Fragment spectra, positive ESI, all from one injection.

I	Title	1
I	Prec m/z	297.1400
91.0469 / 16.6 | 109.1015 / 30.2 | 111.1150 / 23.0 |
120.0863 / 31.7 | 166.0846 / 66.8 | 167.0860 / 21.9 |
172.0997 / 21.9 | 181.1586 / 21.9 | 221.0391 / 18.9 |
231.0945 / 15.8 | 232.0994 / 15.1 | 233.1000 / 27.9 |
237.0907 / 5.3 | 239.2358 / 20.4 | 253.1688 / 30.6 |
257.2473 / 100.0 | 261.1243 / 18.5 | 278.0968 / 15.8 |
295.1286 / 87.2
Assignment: Best ion formula, uncertain: C12H22N2NaO5+. Another ion of the same compound would help confirm this. Observed at 1.9 min.

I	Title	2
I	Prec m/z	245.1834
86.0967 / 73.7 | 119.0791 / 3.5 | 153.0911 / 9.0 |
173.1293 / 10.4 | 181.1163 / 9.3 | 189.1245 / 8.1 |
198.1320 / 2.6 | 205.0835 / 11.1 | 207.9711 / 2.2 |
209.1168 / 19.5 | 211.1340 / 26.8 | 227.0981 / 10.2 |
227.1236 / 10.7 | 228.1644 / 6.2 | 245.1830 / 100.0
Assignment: Composition C12H25N2O3+; not identified further. This scan alone may not settle the call. Observed at 2.4 min.

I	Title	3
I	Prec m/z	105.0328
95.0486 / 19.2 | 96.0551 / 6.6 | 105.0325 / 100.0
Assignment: Best ion formula, uncertain: C7H5O+. Possibly formed in the source. Observed at 3.3 min.

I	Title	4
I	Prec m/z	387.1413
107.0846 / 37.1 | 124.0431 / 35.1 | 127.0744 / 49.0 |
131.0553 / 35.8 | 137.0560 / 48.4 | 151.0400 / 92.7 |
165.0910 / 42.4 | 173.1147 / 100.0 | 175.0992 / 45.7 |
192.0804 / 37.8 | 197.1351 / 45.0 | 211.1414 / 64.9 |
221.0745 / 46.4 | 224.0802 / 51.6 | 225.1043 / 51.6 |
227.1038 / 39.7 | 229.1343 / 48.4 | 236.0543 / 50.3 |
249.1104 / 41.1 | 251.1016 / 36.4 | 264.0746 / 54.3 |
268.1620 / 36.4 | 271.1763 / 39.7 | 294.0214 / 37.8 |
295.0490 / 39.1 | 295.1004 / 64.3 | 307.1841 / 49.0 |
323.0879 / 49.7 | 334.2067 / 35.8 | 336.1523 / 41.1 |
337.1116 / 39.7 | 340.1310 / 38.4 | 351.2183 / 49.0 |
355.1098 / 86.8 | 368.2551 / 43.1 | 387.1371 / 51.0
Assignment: Best ion formula, uncertain: C21H23O7+. This scan alone may not settle the call. Much of the strong signal is not assigned to this ion. Observed at 3.9 min.

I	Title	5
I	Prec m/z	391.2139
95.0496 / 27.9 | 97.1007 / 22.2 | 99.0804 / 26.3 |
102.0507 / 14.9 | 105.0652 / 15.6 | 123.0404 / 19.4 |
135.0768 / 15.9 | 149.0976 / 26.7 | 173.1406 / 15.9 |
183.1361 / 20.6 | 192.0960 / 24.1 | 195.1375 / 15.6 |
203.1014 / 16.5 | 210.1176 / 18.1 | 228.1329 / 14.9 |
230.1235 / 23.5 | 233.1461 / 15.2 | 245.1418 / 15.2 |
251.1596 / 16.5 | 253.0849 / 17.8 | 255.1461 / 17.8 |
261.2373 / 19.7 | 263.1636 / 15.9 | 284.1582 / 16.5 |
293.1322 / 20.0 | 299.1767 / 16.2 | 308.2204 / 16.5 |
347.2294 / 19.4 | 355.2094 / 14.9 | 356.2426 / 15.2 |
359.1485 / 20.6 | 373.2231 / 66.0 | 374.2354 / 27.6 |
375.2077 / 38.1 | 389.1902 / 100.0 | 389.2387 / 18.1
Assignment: Best ion formula, uncertain: C22H31O6+. This scan alone may not settle the call. Observed at 3.9 min.

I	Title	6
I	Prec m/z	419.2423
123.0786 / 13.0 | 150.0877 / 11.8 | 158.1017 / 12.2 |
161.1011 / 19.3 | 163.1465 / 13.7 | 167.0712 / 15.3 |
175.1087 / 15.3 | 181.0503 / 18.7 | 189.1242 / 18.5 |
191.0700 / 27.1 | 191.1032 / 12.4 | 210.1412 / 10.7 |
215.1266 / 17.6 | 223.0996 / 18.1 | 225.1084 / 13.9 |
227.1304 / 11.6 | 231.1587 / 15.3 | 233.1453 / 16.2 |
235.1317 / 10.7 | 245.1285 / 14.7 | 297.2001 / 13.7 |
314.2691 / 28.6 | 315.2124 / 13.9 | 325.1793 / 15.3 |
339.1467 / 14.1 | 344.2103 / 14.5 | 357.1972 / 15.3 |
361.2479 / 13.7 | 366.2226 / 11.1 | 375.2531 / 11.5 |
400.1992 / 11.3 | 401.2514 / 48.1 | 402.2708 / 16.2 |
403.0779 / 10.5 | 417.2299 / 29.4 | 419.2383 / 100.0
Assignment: Mass differences fit CO2 to 375.2531, C2H5NO2 to 344.2103. Formula: undetermined. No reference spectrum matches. Observed at 4.4 min.

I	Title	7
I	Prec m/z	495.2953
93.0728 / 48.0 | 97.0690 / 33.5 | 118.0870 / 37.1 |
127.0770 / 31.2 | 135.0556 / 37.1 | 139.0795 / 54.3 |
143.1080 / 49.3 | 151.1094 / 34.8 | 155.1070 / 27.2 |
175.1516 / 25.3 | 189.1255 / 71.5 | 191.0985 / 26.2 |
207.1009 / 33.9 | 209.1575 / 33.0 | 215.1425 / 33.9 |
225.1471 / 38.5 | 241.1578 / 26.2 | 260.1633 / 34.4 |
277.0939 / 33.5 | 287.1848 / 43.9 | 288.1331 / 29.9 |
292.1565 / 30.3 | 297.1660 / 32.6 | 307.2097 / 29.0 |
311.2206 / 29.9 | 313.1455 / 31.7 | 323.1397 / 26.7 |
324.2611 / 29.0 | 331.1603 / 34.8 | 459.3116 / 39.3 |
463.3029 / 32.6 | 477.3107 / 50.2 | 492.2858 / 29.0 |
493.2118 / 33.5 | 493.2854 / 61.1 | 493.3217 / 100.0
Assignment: By mass alone: 155.1070 C9H15O2+, 118.0870 C5H12NO2+. Formula: undetermined. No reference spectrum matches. Observed at 4.6 min.

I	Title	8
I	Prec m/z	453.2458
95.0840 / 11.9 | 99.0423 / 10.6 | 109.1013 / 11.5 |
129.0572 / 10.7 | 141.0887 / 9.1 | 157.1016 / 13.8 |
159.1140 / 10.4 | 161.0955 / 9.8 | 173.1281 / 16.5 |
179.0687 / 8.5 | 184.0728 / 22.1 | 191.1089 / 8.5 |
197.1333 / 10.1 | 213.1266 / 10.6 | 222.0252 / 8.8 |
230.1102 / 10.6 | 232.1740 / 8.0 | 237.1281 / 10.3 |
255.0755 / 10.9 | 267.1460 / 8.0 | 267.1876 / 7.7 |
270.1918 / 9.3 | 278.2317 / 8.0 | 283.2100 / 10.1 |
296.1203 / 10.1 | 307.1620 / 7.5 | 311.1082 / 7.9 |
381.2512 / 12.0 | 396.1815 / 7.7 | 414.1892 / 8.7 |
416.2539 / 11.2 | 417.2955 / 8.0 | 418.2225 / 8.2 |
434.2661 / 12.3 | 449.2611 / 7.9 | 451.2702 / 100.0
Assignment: By mass alone: 157.1016 C12H13+, 109.1013 C8H13+. Formula: undetermined. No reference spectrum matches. Observed at 4.7 min.

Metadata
Organism: Homo sapiens
Mass spectrometer: maXis
Study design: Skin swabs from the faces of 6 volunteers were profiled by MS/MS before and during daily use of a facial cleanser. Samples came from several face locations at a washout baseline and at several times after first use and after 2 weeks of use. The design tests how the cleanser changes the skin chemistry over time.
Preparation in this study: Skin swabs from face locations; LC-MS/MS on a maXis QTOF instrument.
Treatment: Colgate facial cleanser
Time: day 1, 4 hours after first use
Material: facial skin swab
Study: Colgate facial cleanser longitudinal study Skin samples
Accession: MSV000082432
